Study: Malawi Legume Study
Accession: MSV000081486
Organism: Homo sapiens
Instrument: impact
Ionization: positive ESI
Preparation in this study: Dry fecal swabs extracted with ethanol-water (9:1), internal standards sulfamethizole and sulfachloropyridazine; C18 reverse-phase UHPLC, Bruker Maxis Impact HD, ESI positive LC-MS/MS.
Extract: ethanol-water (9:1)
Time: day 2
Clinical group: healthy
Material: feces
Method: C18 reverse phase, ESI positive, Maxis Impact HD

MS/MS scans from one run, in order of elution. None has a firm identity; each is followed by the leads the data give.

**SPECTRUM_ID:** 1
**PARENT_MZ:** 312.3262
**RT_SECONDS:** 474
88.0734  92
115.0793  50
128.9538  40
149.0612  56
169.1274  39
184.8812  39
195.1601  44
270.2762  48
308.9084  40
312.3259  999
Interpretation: Best ion formula, uncertain: C20H42NO+. A better scan would help confirm this.

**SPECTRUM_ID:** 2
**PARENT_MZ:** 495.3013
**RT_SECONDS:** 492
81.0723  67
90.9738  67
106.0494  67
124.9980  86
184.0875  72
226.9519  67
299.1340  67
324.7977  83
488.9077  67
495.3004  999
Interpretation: Best ion formula, uncertain: C29H45NaO3P+. Another ion of the same compound would help confirm this.

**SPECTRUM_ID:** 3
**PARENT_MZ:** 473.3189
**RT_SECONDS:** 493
138.9097  104
249.0676  846 (C13H14O3P+)
250.0723  175
305.0854  109
305.1281  208 (C17H22O3P+ (C12H24 lost))
361.1926  999 (C21H30O3P+ (C8H16 lost))
362.1918  244
417.2551  543 (C25H38O3P+ (C4H8 lost))
418.2585  153
473.3159  953 (precursor)
Interpretation: Likely formula C29H45O3P ([M+H]+, ion C29H46O3P+). Likely class: Benzene and substituted derivatives. A better scan would help confirm this.
Possible structures for C29H45O3P [M+H]+ (probability): bis(2,4-ditert-butylphenyl) methyl phosphite, COP(Oc1ccc(C(C)(C)C)cc1C(C)(C)C)Oc1ccc(C(C)(C)C)cc1C(C)(C)C, p=0.17 | CC(C)(C)c1ccc(OP(C)(=O)Oc2ccc(C(C)(C)C)cc2C(C)(C)C)c(C(C)(C)C)c1, p=0.15 | not listed, p=0.68

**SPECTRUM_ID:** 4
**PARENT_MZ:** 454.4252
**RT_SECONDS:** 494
138.1298  62
184.1307  335
185.1402  70
270.3163  403 (C18H40N+ (C10H16O3 lost))
271.3145  46
408.4171  158 (C27H54NO+ (CH2O2 lost))
436.4131  999 (C28H54NO2+ (H2O lost))
437.4161  243
438.4287  81
454.4248  706 (precursor)
Interpretation: The ion is C28H56NO3+. A better scan would help confirm this.
Possible structures for C28H55NO3 [M+H]+ (probability): 10-(octadecylamino)-10-oxodecanoic acid, CCCCCCCCCCCCCCCCCCNC(=O)CCCCCCCCC(=O)O, p=0.19 | not listed, p=0.81

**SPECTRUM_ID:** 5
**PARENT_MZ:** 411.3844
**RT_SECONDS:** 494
97.0995  76
109.1007  999 (C8H13+)
127.1116  135 (C8H15O+)
162.9014  70
184.0785  73
267.2697  121 (C18H35O+ (C8H16O2 lost))
297.1311  68
393.3777  155
409.2017  70
411.3873  68 (precursor)
Interpretation: The ion is C26H51O3+. A better scan would help confirm this.

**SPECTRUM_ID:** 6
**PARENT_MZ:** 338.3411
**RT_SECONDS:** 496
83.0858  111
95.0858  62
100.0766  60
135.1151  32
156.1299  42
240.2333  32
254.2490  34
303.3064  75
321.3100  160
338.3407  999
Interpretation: The ion is C22H44NO+.

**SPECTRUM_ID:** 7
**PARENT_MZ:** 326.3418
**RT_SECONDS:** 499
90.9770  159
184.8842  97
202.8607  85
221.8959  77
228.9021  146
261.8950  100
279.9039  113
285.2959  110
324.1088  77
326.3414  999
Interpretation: Best ion formula, uncertain: C21H44NO+. A better scan would help confirm this.

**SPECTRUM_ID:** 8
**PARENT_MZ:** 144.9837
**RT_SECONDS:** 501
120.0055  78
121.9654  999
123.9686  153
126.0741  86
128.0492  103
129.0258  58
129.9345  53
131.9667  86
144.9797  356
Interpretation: Best ion formula, uncertain: C5H2N2NaS+. A better scan would help confirm this. Some main peaks are unassigned, so the spectrum may be mixed.

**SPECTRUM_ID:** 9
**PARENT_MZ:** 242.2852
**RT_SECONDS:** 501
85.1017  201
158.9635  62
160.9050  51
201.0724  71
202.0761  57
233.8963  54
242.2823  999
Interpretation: The ion is C16H36N+.

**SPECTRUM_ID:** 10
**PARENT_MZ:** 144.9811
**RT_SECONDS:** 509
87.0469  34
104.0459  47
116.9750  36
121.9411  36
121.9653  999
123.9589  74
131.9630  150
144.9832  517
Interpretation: Reads as inorganic or metal-containing ion.

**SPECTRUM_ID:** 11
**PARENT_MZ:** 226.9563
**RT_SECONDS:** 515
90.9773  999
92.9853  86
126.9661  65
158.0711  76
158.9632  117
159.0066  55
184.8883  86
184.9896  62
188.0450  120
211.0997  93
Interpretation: Reads as inorganic or metal-containing ion. A better scan would help confirm this.

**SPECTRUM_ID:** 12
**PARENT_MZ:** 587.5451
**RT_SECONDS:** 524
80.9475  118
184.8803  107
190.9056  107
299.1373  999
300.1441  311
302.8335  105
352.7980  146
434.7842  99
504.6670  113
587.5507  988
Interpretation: Best ion formula, uncertain: C36H72N2NaO2+. Another ion of the same compound would help confirm this. Some main peaks are unassigned, so the spectrum may be mixed.

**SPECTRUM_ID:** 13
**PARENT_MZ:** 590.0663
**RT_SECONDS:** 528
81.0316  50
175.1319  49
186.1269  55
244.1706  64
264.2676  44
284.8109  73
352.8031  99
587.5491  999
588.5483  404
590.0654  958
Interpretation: Reads as inorganic or metal-containing ion. A better scan would help confirm this.

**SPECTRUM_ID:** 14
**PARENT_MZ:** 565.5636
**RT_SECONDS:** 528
175.1299  92
281.2727  86
282.2782  621 (C18H36NO+)
283.2821  141
299.3091  120
310.3115  999 (C20H40NO+)
311.3160  163
352.8037  134
563.3745  142
565.5659  747 (precursor)
Interpretation: Best ion formula, uncertain: C36H73N2O2+. A better scan would help confirm this.
Possible structures for C36H72N2O2 [M+H]+ (probability): N-[2-(hexadecanoylamino)ethyl]octadecanamide, CCCCCCCCCCCCCCCCCC(=O)NCCNC(=O)CCCCCCCCCCCCCCC, p=0.23 | N-[4-(hexadecanoylamino)butyl]hexadecanamide, CCCCCCCCCCCCCCCC(=O)NCCCCNC(=O)CCCCCCCCCCCCCCC, p=0.07 | not listed, p=0.70

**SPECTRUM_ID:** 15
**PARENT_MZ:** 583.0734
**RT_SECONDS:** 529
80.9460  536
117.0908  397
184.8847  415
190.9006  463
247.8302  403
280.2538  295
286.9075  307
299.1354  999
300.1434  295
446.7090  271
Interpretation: Reads as inorganic or metal-containing ion. A better scan would help confirm this.

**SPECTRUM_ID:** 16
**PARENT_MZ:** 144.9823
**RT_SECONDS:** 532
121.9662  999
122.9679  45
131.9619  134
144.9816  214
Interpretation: Reads as inorganic or metal-containing ion.

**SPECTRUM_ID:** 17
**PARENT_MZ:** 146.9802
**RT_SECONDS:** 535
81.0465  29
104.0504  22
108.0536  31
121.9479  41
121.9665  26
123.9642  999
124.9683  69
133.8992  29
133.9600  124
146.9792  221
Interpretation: Reads as inorganic or metal-containing ion.

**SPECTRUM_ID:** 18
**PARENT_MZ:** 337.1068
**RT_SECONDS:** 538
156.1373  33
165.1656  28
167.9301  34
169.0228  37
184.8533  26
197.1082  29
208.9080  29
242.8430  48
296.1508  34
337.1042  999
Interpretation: Best ion formula, uncertain: C18H18NaO5+. A better scan would help confirm this.

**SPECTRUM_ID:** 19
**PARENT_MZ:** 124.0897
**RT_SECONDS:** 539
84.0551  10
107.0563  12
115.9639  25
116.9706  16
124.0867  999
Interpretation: Likely formula C6H9N3 ([M+H]+, ion C6H10N3+).

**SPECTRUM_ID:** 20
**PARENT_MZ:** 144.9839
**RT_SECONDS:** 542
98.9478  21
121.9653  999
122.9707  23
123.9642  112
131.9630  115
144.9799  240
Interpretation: Best ion formula, uncertain: C5H2N2NaS+. A better scan would help confirm this. Some main peaks are unassigned, so the spectrum may be mixed.

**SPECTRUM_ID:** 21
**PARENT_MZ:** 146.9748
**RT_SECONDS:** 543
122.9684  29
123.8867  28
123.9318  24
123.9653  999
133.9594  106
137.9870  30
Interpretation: Reads as inorganic or metal-containing ion.

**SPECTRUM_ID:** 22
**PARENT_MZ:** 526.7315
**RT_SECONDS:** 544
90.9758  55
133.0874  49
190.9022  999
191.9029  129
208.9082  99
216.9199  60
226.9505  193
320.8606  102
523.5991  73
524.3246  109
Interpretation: Reads as inorganic or metal-containing ion. A better scan would help confirm this.

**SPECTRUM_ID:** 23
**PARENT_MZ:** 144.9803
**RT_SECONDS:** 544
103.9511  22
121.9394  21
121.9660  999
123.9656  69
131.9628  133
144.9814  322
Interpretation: Reads as inorganic or metal-containing ion.

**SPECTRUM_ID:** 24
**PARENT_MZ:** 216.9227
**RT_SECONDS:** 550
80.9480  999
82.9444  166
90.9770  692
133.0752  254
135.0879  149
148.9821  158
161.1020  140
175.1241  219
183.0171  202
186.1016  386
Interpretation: Reads as inorganic or metal-containing ion.

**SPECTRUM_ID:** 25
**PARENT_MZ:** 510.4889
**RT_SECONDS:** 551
90.9763  152
184.8892  137
236.2362  999 (C16H30N+)
237.2429  157
254.2501  208 (C16H32NO+)
264.2707  827 (C18H34N+)
462.4635  127 (C31H60NO+ (CH4O2 lost))
474.4736  322
492.4713  530
493.4730  436
Interpretation: Likely formula C32H63NO3 ([M+H]+, ion C32H64NO3+). Likely class: Sphingolipids.

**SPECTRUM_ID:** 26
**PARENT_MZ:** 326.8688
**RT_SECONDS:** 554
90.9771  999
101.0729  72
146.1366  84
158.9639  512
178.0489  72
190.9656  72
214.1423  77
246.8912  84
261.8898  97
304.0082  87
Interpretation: Reads as inorganic or metal-containing ion.

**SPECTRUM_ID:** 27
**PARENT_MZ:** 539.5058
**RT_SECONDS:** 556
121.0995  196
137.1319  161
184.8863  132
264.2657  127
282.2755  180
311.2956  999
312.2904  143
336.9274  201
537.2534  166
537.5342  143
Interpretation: Best ion formula, uncertain: C34H67O4+. Some main peaks are unassigned, so the spectrum may be mixed.

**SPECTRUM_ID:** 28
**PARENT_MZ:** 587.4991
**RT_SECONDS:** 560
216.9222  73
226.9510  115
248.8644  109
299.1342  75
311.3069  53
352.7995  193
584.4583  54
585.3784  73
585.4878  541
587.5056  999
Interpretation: Best ion formula, uncertain: C36H68NaO4+. A better scan would help confirm this.

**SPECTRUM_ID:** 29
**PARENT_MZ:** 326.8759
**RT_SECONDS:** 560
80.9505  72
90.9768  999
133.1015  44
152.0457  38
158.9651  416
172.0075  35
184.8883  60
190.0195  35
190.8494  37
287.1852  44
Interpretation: Reads as salt cluster ion (C2H4O4Cl2F3Na3K+). A better scan would help confirm this.

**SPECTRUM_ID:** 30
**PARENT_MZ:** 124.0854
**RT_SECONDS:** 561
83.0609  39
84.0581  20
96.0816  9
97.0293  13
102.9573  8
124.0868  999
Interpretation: Best ion formula, uncertain: C6H10N3+.

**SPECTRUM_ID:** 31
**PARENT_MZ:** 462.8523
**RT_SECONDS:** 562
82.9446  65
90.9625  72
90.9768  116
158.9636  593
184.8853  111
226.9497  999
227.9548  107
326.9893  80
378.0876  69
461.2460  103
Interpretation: Reads as inorganic or metal-containing ion. A better scan would help confirm this.

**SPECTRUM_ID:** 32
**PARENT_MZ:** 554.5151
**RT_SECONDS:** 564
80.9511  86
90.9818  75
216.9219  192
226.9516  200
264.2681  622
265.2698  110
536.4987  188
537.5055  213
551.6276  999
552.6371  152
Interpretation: Likely formula C34H67NO4 ([M+H]+, ion C34H68NO4+). Some main peaks are unassigned, so the spectrum may be mixed.

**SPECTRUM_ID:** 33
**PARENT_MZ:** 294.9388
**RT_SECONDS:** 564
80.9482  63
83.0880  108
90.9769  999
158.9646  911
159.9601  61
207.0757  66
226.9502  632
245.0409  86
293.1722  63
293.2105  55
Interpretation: Reads as salt cluster ion (C4O4F6Na3+).

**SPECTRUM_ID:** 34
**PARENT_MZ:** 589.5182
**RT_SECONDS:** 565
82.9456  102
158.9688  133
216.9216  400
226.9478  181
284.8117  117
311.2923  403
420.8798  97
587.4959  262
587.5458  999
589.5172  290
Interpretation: Best ion formula, uncertain: C36H70NaO4+. A better scan would help confirm this. Some main peaks are unassigned, so the spectrum may be mixed.
